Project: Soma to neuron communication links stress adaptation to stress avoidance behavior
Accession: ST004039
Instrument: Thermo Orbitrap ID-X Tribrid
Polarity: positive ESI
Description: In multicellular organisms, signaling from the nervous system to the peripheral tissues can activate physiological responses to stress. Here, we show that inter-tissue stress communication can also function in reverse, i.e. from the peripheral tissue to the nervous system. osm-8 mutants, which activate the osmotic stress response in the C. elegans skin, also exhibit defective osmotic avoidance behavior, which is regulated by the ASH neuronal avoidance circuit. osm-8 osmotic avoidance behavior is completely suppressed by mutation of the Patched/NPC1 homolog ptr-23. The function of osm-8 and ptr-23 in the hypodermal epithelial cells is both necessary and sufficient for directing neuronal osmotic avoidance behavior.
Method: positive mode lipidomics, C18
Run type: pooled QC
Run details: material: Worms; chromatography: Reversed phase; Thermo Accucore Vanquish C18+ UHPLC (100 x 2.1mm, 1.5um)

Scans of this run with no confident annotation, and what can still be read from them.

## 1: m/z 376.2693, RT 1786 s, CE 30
    71.9571 = 345
    88.1122 = 1000 C5H14N+
    88.9301 = 397
    99.0440 = 787 C5H7O2+
    113.0595 = 786 C6H9O2+
    123.0804 = 363 C8H11O+
    138.0552 = 368 C7H8NO2+
    171.1170 = 359 C13H15+
    247.1327 = 388
    335.9458 = 385
Annotation: Best ion formula, uncertain: C19H38NO6+. A better scan would help confirm this. (p = 0.88) The spectrum may be mixed.

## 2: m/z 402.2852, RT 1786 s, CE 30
    55.0291 = 437
    88.1121 = 1000 C5H14N+
    101.0605 = 416 C5H9O2+
    280.9086 = 448
Annotation: Best ion formula, uncertain: C21H40NO6+. A better scan would help confirm this. (p = 0.73) The spectrum may be mixed.

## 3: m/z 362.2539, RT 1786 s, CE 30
    88.1116 = 306 C5H14N+
    97.0647 = 617 C6H9O+
    99.0439 = 1000 C5H7O2+
    104.9923 = 417
    111.0800 = 318 C7H11O+
    113.0596 = 530 C6H9O2+
    139.9341 = 248
    177.1520 = 284
    225.8011 = 352
Annotation: Best ion formula, uncertain: C18H36NO6+. (p = 0.87) The spectrum may be mixed.

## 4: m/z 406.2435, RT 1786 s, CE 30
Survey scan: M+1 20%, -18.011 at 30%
    59.0603 = 310
    88.1120 = 1000
    97.0646 = 565 C6H9O+
    99.0439 = 549 C5H7O2+
    101.0596 = 369 C5H9O2+
    111.0801 = 301 C7H11O+
    113.0595 = 397 C6H9O2+
    115.0750 = 354 C6H11O2+
    123.0801 = 429 C8H11O+
    169.0857 = 376 C9H13O3+
Annotation: Best ion formula, uncertain: C19H36NO8+. (p = 0.76)

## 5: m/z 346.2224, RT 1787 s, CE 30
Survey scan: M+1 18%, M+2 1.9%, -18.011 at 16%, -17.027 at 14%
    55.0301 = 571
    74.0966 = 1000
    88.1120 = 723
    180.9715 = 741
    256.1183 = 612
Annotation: Best ion formula, uncertain: C17H32NO6+. A better scan would help confirm this. Much of the strong signal is not assigned to this ion.

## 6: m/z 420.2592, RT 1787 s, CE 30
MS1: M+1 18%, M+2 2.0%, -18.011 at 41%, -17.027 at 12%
    59.0602 = 584
    68.8883 = 511
    88.1120 = 1000 C5H14N+
    99.0435 = 854 C5H7O2+
    352.7739 = 523
Annotation: The ion is C20H38NO8+. A better scan would help confirm this. (p = 0.92)

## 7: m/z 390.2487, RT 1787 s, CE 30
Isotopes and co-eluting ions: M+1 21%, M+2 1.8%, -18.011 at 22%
    88.1120 = 1000 C5H14N+
    97.0646 = 481 C6H9O+
    119.0074 = 433
    149.0242 = 604
    169.0854 = 420 C9H13O3+
Annotation: Best ion formula, uncertain: C19H36NO7+. A better scan would help confirm this. (p = 0.88)

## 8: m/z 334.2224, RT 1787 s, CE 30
    69.0698 = 313 C5H9+
    95.0863 = 240 C7H11+
    97.0644 = 1000 C6H9O+
    99.0438 = 245 C5H7O2+
    101.0598 = 818 C5H9O2+
    113.0596 = 816 C6H9O2+
    115.0754 = 302 C6H11O2+
    131.0702 = 258 C6H11O3+
    169.0865 = 283 C9H13O3+
    171.1023 = 318
Annotation: Likely formula C16H28O6 ([M+NH4]+, ion C16H32NO6+). (p = 0.73) The spectrum may be mixed.

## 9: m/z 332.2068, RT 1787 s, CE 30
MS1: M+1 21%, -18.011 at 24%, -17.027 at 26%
    88.1117 = 707 C5H14N+
    149.8326 = 486
    169.0859 = 1000 C9H13O3+
    252.3168 = 453
Annotation: The ion is C16H30NO6+. A better scan would help confirm this. (p = 0.92)

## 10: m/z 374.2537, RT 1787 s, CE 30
    59.0604 = 413
    74.0964 = 1000 C4H12N+
    88.1120 = 701 C5H14N+
    99.0451 = 360
    169.0857 = 519 C9H13O3+
    267.8382 = 398
    289.9975 = 336
    329.8464 = 359
Annotation: Best ion formula, uncertain: C19H36NO6+. A better scan would help confirm this. (p = 0.88) The spectrum may be mixed.

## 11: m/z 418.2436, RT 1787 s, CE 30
    59.0599 = 526
    74.0966 = 597 C4H12N+
    82.9205 = 436
    88.1121 = 1000 C5H14N+
    99.0438 = 557 C5H7O2+
    102.9653 = 424
    328.2203 = 402
Annotation: Best ion formula, uncertain: C20H36NO8+. A better scan would help confirm this. (p = 0.83) The spectrum may be mixed.

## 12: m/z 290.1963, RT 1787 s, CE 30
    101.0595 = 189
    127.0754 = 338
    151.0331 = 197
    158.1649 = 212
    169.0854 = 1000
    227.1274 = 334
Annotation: Likely formula C14H24O5 ([M+NH4]+, ion C14H28NO5+). Much of the strong signal is not assigned to this ion. The spectrum may be mixed.

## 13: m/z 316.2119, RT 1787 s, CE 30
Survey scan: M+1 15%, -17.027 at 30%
    89.0021 = 592
    102.0918 = 665 C5H12NO+
    111.0439 = 1000 C6H7O2+
    271.0927 = 556
    286.8060 = 596
Annotation: Best ion formula, uncertain: C16H30NO5+. (p = 0.85)

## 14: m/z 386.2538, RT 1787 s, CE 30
    84.0926 = 286
    88.1123 = 1000 C5H14N+
    102.1273 = 323 C6H16N+
    370.2632 = 313
Annotation: Best ion formula, uncertain: C20H36NO6+. A better scan would help confirm this. (p = 0.88) The spectrum may be mixed.

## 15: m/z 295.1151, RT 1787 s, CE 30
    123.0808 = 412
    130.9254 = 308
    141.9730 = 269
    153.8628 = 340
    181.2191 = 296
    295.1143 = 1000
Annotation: The ion is C13H20NaO6+. Another ion of the same compound would help confirm this. The spectrum may be mixed.

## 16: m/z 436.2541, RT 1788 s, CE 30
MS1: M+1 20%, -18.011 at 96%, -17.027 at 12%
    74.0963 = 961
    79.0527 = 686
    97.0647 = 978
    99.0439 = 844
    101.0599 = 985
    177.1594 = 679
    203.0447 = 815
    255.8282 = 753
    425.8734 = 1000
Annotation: Best ion formula, uncertain: C20H38NO9+. Another ion of the same compound would help confirm this. Much of the strong signal is not assigned to this ion.

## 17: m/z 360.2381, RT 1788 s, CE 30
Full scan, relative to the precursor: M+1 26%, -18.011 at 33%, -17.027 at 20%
    88.1117 = 1000 C5H14N+
    97.0654 = 699 C6H9O+
    107.9563 = 548
    261.9394 = 559
Annotation: Best ion formula, uncertain: C18H34NO6+. (p = 0.51)

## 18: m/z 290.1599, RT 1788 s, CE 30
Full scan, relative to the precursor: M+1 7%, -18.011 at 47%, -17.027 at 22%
    115.1301 = 251
    127.0749 = 393 C7H11O2+
    169.0861 = 1000 C9H13O3+
    227.1273 = 552 C12H19O4+
Annotation: Best ion formula, uncertain: C13H24NO6+. (p = 0.87).
Chance of each structure for C13H23NO6 [M+H]+: diethyl 2-[(2S)-4-methyl-1-nitropentan-2-yl]propanedioate, CCOC(=O)C(C(=O)OCC)C(CC(C)C)C[N+](=O)[O-], p=0.18 | none of these, p=0.82

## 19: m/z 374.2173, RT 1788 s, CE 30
    74.0964 = 1000 C4H12N+
    88.1122 = 721 C5H14N+
    137.0414 = 515
    221.0739 = 490
    360.8609 = 663
Annotation: Best ion formula, uncertain: C18H32NO7+. A better scan would help confirm this. (p = 0.82) The spectrum may be mixed.

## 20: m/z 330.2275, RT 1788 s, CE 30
    123.0810 = 1000 C8H11O+
    160.9972 = 792
    169.0879 = 797 C12H11N+•
    236.8483 = 837
Annotation: Best ion formula, uncertain: C17H32NO5+. (p = 0.89) The spectrum may be mixed.

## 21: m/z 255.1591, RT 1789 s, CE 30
    50.8995 = 597
    99.0438 = 601 C5H7O2+
    109.1017 = 498 C8H13+
    111.0438 = 700 C6H7O2+
    123.0805 = 1000 C8H11O+
    140.1343 = 652
    237.1872 = 648
Annotation: Best ion formula, uncertain: C14H23O4+. (p = 0.59) The spectrum may be mixed.

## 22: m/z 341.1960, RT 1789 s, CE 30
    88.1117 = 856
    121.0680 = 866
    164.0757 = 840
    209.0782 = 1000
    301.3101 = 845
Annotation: Best ion formula, uncertain: C18H29O6+. A better scan would help confirm this. Much of the strong signal is not assigned to this ion. The spectrum may be mixed.

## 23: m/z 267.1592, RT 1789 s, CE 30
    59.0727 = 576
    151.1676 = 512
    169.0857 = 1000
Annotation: The ion is C15H23O4+. A better scan would help confirm this. The spectrum may be mixed.

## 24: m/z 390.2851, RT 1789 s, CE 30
    74.0963 = 579 C4H12N+
    88.1120 = 1000 C5H14N+
    97.0647 = 642 C6H9O+
    103.9646 = 399
    115.1006 = 484
    149.0230 = 753 C8H5O3+
Annotation: Best ion formula, uncertain: C20H40NO6+. A better scan would help confirm this. (p = 0.83) The spectrum may be mixed.

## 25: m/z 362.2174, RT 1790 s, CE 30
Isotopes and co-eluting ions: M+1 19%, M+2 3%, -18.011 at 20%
    74.0964 = 380 C4H12N+
    88.1119 = 239 C5H14N+
    97.0647 = 705 C6H9O+
    99.0439 = 1000 C5H7O2+
    101.0596 = 420 C5H9O2+
    104.9922 = 393
    111.0803 = 349 C7H11O+
    113.0596 = 494 C6H9O2+
    115.0752 = 312 C6H11O2+
    123.0803 = 306 C8H11O+
Annotation: Best ion formula, uncertain: C17H32NO7+. (p = 0.54).
Chance of each structure for C17H28O7 [M+NH4]+: Monic acid A, CC(=CC(=O)O)CC1OCC(CC2OC2C(C)C(C)O)C(O)C1O, p=0.13 | CC(=CC(=O)O)C(O)C1OCC(CC=CC(C)C(C)O)C(O)C1O, p=0.06 | none of these, p=0.81

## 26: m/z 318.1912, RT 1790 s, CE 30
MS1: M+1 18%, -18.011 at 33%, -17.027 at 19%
    57.0132 = 256
    97.0648 = 811 C6H9O+
    99.0441 = 1000 C5H7O2+
    101.0597 = 668 C5H9O2+
    113.0601 = 566 C6H9O2+
    115.0752 = 388 C6H11O2+
    122.0071 = 230
    123.0811 = 331 C8H11O+
    145.1756 = 249
Annotation: Best ion formula, uncertain: C15H28NO6+. (p = 0.87)

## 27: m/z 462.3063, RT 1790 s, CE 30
    69.9218 = 363
    88.1120 = 1000 C5H14N+
    99.0441 = 681 C5H7O2+
    102.1278 = 748 C6H16N+
    103.8696 = 372
    169.0859 = 427 C9H13O3+
    413.1177 = 422
Annotation: Best ion formula, uncertain: C23H44NO8+. Another ion of the same compound would help confirm this. (p = 0.73) The spectrum may be mixed.

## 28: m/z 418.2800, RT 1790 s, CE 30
    74.0964 = 570 C4H12N+
    88.1121 = 1000 C5H14N+
    97.0643 = 593 C6H9O+
    99.0438 = 618 C5H7O2+
    109.0791 = 497
    149.1532 = 481
    152.1238 = 441
    271.7475 = 472
Annotation: Best ion formula, uncertain: C21H40NO7+. A better scan would help confirm this. (p = 0.78) The spectrum may be mixed.

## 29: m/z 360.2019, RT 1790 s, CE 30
    88.1119 = 902 C5H14N+
    97.0646 = 1000 C6H9O+
    121.1009 = 896 C9H13+
    187.9611 = 691
    259.2467 = 646
    341.9455 = 892
Annotation: Best ion formula, uncertain: C17H30NO7+. A better scan would help confirm this. (p = 0.83) The spectrum may be mixed.

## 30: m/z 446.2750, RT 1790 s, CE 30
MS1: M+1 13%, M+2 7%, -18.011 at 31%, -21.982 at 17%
    88.1122 = 1000 C5H14N+
    95.0866 = 260
    123.0806 = 317 C8H11O+
    301.8163 = 316
    397.9252 = 279
Annotation: Best ion formula, uncertain: C22H40NO8+. A better scan would help confirm this. (p = 0.88)
